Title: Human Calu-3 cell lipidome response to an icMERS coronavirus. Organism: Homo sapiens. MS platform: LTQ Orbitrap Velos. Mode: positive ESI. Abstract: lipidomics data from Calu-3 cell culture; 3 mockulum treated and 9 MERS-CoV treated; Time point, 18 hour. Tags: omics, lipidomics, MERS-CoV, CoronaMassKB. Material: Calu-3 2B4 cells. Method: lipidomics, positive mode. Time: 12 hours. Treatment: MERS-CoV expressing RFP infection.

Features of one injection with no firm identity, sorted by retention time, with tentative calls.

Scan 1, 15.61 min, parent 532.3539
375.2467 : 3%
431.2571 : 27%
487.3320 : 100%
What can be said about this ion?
Ranked ion formulas (unconfirmed): C31H51NO4P+ (score 0.53, explains 88%). The first would be C31H50NO4P as [M+H]+. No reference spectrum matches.

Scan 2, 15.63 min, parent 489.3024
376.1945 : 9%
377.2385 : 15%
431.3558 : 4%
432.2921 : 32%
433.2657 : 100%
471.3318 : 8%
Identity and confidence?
Likely formula C29H43O4P ([M+H]+, ion C29H44O4P+). What was isolated is the M+2 isotope of that ion. Confidence 0.82.

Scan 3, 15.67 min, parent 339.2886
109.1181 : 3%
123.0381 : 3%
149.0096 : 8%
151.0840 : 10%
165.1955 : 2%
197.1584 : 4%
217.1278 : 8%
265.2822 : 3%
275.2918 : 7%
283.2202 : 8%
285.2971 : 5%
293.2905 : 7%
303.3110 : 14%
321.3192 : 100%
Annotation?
The ion is C21H39O3+. This scan alone may not settle the call. Some main peaks are unassigned, so the spectrum may be mixed.

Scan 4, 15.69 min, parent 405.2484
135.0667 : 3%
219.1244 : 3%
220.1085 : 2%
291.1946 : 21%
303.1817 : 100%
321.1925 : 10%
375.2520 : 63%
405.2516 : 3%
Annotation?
Ranked ion formulas (unconfirmed): C21H33N4O4+ (score 0.22, explains 100%). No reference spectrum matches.

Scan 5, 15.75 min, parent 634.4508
121.0649 : 18% "C8H9O+"
131.0705 : 6% "C6H11O3+"
133.0860 : 100% "C6H13O3+"
147.0807 : 12% "C10H11O+"
149.0966 : 5% "C10H13O+"
163.1115 : 4%
165.0910 : 28% "C10H13O2+"
177.1124 : 25% "C8H17O4+"
191.1069 : 5% "C12H15O2+"
209.1174 : 11% "C12H17O3+"
247.2056 : 52% "C17H27O+"
273.2214 : 7% "C19H29O+"
291.2321 : 82% "C19H31O2+"
335.2579 : 5% "C21H35O3+"
Which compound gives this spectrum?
[M+NH4]+ of C33H60O10; best candidate, uncertain: Nonoxynol-9, CCCCCCCCCc1ccc(OCCOCCOCCOCCOCCOCCOCCOCCOCCO)cc1. Likely class: Phenol ethers. Confidence 0.52.
Ranked candidates for C33H60O10 [M+NH4]+: Nonoxynol-9, CCCCCCCCCc1ccc(OCCOCCOCCOCCOCCOCCOCCOCCOCCO)cc1, p=0.52; CCC(C)CCC(CC)c1ccc(OCCOCCOCCOCCOCCOCCOCCOCCOCCO)cc1, p=0.07; CCC(C)CC(C)(CC)c1ccc(OCCOCCOCCOCCOCCOCCOCCOCCOCCO)cc1, p=0.06; CCCCCCC(C)(C)c1ccc(OCCOCCOCCOCCOCCOCCOCCOCCOCCO)cc1, p=0.05; none of these, p=0.30

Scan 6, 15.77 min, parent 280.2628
95.0854 : 18% "C7H11+"
97.1011 : 9% "C7H13+"
109.1012 : 19% "C8H13+"
123.1169 : 13% "C9H15+"
133.1013 : 9% "C10H13+"
135.1170 : 10% "C10H15+"
149.1326 : 11% "C11H17+"
161.1328 : 10%
163.1485 : 10% "C12H19+"
165.1640 : 11% "C12H21+"
179.1797 : 9% "C13H23+"
245.2267 : 70% "C18H29+ (H2O + NH3 lost)"
263.2373 : 85% "C18H31O+ (NH3 lost)"
280.2639 : 100% "precursor"
What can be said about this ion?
Likely formula C18H33NO ([M+H]+, ion C18H34NO+). Likely class: Fatty Acyls. Confidence 0.88.

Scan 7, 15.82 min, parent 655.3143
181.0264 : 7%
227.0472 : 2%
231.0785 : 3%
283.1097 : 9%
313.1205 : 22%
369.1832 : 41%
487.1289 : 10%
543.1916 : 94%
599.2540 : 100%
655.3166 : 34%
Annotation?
Neutral losses: C4H8 to 599.2540. Ranked ion formulas (unconfirmed): C40H44N2NaO5+ (score 0.18, explains 100%). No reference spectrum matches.

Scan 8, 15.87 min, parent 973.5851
262.9875 : 7% "C8H9O6P2+"
319.0787 : 12%
375.1376 : 60%
431.2093 : 49% "C21H37O5P2+"
487.2756 : 100%
What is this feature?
Best ion formula, uncertain: C58H87O8P2+. This scan alone may not settle the call. Confidence 0.82.
Ranked candidates for C29H43O4P [2M+H]+: CC(C)(C)c1cc2c(c(C(C)(C)C)c1)OP(=O)(O)Oc1c(cc(C(C)(C)C)cc1C(C)(C)C)C2, p=0.30; none of these, p=0.70

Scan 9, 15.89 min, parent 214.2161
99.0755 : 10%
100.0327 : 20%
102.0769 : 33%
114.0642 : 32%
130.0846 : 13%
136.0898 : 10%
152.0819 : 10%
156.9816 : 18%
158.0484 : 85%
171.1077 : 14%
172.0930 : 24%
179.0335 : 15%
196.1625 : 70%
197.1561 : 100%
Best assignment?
No confident formula. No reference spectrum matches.

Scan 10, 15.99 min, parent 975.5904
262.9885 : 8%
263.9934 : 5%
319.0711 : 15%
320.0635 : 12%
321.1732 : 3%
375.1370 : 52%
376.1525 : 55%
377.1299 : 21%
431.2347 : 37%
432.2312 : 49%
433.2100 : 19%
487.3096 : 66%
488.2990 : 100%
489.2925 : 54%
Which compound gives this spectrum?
Best ion formula, uncertain: C58H87O8P2+. What was isolated is the M+2 isotope of that ion. Confidence 0.73.

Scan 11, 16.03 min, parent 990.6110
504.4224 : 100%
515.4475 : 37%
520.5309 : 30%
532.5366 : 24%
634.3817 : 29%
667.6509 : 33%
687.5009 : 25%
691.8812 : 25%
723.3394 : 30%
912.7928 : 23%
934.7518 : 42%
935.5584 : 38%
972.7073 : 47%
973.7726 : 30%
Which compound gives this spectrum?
Best ion formula, uncertain: C58H90NO8P2+. Another ion of the same compound would help confirm this.

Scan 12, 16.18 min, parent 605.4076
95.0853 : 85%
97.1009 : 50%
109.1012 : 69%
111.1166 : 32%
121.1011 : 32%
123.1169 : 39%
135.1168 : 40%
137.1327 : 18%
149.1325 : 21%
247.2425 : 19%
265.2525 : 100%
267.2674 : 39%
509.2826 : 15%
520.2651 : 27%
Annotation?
By mass alone: 149.1325 C11H17+, 137.1327 C10H17+, 135.1168 C10H15+, 123.1169 C9H15+, 121.1011 C9H13+, 111.1166 C8H15+, 109.1012 C8H13+, 97.1009 C7H13+, 95.0853 C7H11+. Ranked ion formulas (unconfirmed): C32H61O8S+ (score 0.33, explains 86%). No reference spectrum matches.

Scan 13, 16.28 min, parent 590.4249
121.0649 : 24% "C8H9O+"
131.0705 : 5% "C6H11O3+"
133.0861 : 100%
147.0807 : 13% "C10H11O+"
149.0964 : 6% "C10H13O+"
165.0911 : 36% "C10H13O2+"
177.1123 : 24%
191.1068 : 5% "C12H15O2+"
209.1175 : 15% "C12H17O3+"
247.2059 : 52% "C17H27O+"
273.2215 : 7% "C19H29O+"
291.2322 : 83% "C19H31O2+"
335.2581 : 6%
447.2590 : 6% "C22H39O9+"
Best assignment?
[M+NH4]+ of C31H56O9; a weak lead is CCCCCCCCCc1ccc(OCCOCCOCCOCCOCCOCCOCCOCCO)cc1 or something close to it. Confidence 0.52.
Ranked candidates for C31H56O9 [M+NH4]+: CCCCCCCCCc1ccc(OCCOCCOCCOCCOCCOCCOCCOCCO)cc1, p=0.32; CCCCCCC(C)(C)c1ccc(OCCOCCOCCOCCOCCOCCOCCOCCO)cc1, p=0.06; CCC(C)CCC(CC)c1ccc(OCCOCCOCCOCCOCCOCCOCCOCCO)cc1, p=0.04; CCCCC(CCCC)c1ccc(OCCOCCOCCOCCOCCOCCOCCOCCO)cc1, p=0.04; CCCCCC(C)(CC)c1ccc(OCCOCCOCCOCCOCCOCCOCCOCCO)cc1, p=0.03; none of these, p=0.51

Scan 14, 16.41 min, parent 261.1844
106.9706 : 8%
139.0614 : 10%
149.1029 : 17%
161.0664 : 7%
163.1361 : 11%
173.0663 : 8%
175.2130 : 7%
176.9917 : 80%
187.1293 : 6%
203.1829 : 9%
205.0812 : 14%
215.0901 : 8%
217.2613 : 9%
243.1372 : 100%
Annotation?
The ion is C17H25O2+. This scan alone may not settle the call. Some main peaks are unassigned, so the spectrum may be mixed.

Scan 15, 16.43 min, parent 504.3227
319.1093 : 8% "C17H20O4P+"
363.2806 : 3%
375.1725 : 100% "C21H28O4P+"
431.2346 : 69% "C25H36O4P+ (C4H11N lost)"
445.2335 : 3%
487.2976 : 20% "C29H44O4P+ (NH3 lost)"
Best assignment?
Best ion formula, uncertain: C29H47NO4P+. Confidence 0.59.
Ranked candidates for C29H43O4P [M+NH4]+: CC(C)(C)c1cc2c(c(C(C)(C)C)c1)OP(=O)(O)Oc1c(cc(C(C)(C)C)cc1C(C)(C)C)C2, p=0.47; none of these, p=0.53

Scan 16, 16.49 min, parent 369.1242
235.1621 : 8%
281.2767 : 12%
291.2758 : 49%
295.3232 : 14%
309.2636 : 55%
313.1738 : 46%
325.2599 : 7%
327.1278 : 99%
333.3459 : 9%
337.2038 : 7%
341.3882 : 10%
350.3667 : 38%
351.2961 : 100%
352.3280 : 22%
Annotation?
Best ion formula, uncertain: C21H22O4P+. This scan alone may not settle the call. Some main peaks are unassigned, so the spectrum may be mixed.

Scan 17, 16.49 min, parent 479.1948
117.0100 : 49%
127.0156 : 41% "C2H8O4P+"
147.0207 : 38% "C5H8O3P+"
179.0470 : 28% "C6H12O4P+"
195.0418 : 10% "C6H12O5P+"
209.0576 : 21% "C7H14O5P+"
211.0520 : 9% "C10H12O3P+"
227.0682 : 12%
243.0183 : 27% "C6H13O6P2+"
273.0289 : 100% "C7H15O7P2+"
323.1773 : 12% "C18H28O3P+"
338.2776 : 7%
353.1879 : 19% "C19H30O4P+"
479.1955 : 18% "precursor"
Identity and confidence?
Likely formula C21H36O8P2 ([M+H]+, ion C21H37O8P2+). Confidence 0.81.
Ranked candidates for C21H36O8P2 [M+H]+: COP(=O)(OC)OCC1(CO)COP(Oc2ccc(C(C)(C)C)cc2C(C)(C)C)OC1 (in silico), p=0.13; none of these, p=0.87

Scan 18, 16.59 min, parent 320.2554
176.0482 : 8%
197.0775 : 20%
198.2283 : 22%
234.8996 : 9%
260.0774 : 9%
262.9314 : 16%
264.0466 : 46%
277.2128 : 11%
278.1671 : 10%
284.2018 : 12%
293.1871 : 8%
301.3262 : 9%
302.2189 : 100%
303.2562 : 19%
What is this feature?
The ion is C18H35NNaO2+. Another ion of the same compound would help confirm this.

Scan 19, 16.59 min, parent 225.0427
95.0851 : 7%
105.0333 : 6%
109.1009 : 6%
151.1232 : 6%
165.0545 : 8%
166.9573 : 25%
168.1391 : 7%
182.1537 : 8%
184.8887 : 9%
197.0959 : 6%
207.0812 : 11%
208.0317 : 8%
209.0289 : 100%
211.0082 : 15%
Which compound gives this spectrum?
No confident formula. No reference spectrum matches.

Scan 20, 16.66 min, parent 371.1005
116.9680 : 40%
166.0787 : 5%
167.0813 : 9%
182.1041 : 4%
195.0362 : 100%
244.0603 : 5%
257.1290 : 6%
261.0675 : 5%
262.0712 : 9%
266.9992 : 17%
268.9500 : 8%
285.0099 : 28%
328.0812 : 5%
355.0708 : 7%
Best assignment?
Likely siloxane background ion. This scan alone may not settle the call. Confidence 0.93.

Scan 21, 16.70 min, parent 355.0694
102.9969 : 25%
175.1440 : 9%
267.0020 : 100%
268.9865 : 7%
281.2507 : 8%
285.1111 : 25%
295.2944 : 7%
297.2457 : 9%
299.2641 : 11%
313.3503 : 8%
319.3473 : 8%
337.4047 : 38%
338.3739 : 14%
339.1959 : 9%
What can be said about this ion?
Likely siloxane background ion. This scan alone may not settle the call. Confidence 0.93.

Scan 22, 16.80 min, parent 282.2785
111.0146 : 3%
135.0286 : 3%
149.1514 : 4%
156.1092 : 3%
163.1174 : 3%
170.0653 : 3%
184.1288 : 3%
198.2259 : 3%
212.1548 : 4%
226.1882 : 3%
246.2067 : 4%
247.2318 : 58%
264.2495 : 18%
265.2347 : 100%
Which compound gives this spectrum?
Best ion formula, uncertain: C18H36NO+. Some main peaks are unassigned, so the spectrum may be mixed.

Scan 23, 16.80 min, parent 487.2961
128.9531 : 2%
146.9818 : 4%
263.0465 : 9% "C13H12O4P+"
319.1094 : 55% "C17H20O4P+"
375.1724 : 100% "C21H28O4P+"
431.2321 : 2%
Best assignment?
[M+H]+ of C29H43O4P; best candidate, uncertain: CC(C)(C)c1cc2c(c(C(C)(C)C)c1)OP(=O)(O)Oc1c(cc(C(C)(C)C)cc1C(C)(C)C)C2. Likely class: Organic phosphoric acids and derivatives. Confidence 0.54.
Ranked candidates for C29H43O4P [M+H]+: CC(C)(C)c1cc2c(c(C(C)(C)C)c1)OP(=O)(O)Oc1c(cc(C(C)(C)C)cc1C(C)(C)C)C2, p=0.54; CC(C)(C)c1ccc2c(C(C)(C)C)c1Cc1c(C(C)(C)C)ccc(c1C(C)(C)C)OP(=O)(O)O2, p=0.04; COP1(=O)Oc2c(cc(C(C)(C)C)cc2C(C)(C)C)-c2cc(C(C)(C)C)cc(C(C)(C)C)c2O1, p=0.04; CC(C)(C)c1cc2c(c(C(C)(C)C)c1)Cc1c(cc(C(C)(C)C)cc1C(C)(C)C)OP(=O)(O)O2, p=0.04; none of these, p=0.34

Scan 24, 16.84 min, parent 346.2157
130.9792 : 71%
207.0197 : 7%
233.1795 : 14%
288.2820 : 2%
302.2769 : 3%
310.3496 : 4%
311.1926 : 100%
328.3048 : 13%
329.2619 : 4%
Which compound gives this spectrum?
Best ion formula, uncertain: C24H28NO+. This scan alone may not settle the call. Some main peaks are unassigned, so the spectrum may be mixed.

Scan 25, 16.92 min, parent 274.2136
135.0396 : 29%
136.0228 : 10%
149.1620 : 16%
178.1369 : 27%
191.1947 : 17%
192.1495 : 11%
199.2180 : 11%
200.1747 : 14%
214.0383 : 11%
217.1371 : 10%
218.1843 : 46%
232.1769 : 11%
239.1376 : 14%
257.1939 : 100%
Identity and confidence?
Best ion formula, uncertain: C16H29NNaO+. Another ion of the same compound would help confirm this. Some main peaks are unassigned, so the spectrum may be mixed.

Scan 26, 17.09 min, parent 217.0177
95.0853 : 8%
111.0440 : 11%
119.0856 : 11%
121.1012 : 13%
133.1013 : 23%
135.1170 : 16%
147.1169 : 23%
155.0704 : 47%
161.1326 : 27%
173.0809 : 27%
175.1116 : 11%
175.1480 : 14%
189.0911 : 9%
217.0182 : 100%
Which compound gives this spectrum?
No confident formula. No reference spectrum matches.

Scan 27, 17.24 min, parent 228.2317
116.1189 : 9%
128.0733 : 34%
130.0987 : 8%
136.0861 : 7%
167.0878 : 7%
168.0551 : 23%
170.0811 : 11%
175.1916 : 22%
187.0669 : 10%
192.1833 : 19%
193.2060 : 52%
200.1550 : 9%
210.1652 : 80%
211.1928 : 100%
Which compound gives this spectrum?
Best ion formula, uncertain: C14H30NO+. Some main peaks are unassigned, so the spectrum may be mixed.

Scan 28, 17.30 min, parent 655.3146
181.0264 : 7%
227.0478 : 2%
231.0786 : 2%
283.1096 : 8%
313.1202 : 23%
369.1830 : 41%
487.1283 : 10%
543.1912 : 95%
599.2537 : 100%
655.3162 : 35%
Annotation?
Neutral losses: C4H8 to 599.2537. Ranked ion formulas (unconfirmed): C40H44N2NaO5+ (score 0.18, explains 100%). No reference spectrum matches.

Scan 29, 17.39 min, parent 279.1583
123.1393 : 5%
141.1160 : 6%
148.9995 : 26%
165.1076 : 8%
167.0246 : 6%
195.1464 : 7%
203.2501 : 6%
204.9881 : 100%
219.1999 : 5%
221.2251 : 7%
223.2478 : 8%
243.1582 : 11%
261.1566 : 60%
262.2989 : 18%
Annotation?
The ion is C16H23O4+. This scan alone may not settle the call. Some main peaks are unassigned, so the spectrum may be mixed.
